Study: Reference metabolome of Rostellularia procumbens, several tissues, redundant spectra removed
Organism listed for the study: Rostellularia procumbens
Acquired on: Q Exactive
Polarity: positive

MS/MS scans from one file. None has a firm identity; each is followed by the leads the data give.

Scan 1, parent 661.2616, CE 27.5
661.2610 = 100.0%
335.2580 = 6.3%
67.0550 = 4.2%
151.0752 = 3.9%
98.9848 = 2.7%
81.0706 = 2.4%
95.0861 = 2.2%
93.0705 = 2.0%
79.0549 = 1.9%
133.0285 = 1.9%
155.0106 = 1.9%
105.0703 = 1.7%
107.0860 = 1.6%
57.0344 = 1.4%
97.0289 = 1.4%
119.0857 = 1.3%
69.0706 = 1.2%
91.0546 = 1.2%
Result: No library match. No formula scored well. By mass alone: 119.0857 C9H11+, 107.0860 C8H11+, 105.0703 C8H9+, 97.0289 C5H5O2+, 95.0861 C7H11+, 91.0546 C7H7+.

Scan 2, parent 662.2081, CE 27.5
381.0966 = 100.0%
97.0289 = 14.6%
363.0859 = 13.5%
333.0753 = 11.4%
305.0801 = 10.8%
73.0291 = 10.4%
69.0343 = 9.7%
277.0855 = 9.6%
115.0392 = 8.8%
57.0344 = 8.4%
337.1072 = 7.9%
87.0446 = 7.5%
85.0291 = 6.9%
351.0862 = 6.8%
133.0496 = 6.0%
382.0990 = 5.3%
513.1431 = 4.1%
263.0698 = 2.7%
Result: Ion C31H36NO15+, likely [M+NH4]+ of C31H32O15; structure open. Confidence 0.75.
Fragment ions: 381.0966: C21H17O7+; 363.0859: C21H15O6+; 351.0862: C20H15O6+; 337.1072: C20H17O5+; 333.0753: C20H13O5+; 277.0855: C18H13O3+; 133.0496: C5H9O4+; 115.0392: C5H7O3+; 97.0289: C5H5O2+; 87.0446: C4H7O2+; 85.0291: C4H5O2+; 73.0291: C3H5O2+; 69.0343: C4H5O+; 57.0344: C3H5O+
Chance of each structure for C31H32O15 [M+NH4]+: 36% Procumbenoside A, COc1cc2c(OC3OCC(O)(CO)C3OC3OCC(O)C(O)C3O)c3c(c(-c4ccc5c(c4)OCO5)c2cc1OC)C(=O)OC3; 64% other

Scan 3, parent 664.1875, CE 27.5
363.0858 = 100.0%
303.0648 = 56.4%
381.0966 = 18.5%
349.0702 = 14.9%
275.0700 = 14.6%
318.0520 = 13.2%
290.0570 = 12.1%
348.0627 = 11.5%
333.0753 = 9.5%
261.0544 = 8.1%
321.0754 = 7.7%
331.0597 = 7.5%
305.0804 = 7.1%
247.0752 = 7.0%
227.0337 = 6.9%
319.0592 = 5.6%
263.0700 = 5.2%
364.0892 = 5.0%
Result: Best ion formula, uncertain: C30H34NO16+. Confidence 0.59.
Fragment ions: 381.0966: C21H17O7+; 363.0858: C21H15O6+; 349.0702: C20H13O6+; 348.0627: C20H12O6+•; 333.0753: C20H13O5+; 331.0597: C20H11O5+; 321.0754: C19H13O5+; 318.0520: C19H10O5+•; 305.0804: C19H13O4+; 303.0648: C19H11O4+; 290.0570: C18H10O4+•; 275.0700: C18H11O3+; 263.0700: C17H11O3+; 261.0544: C17H9O3+; 247.0752: C17H11O2+; 227.0337: C13H7O4+
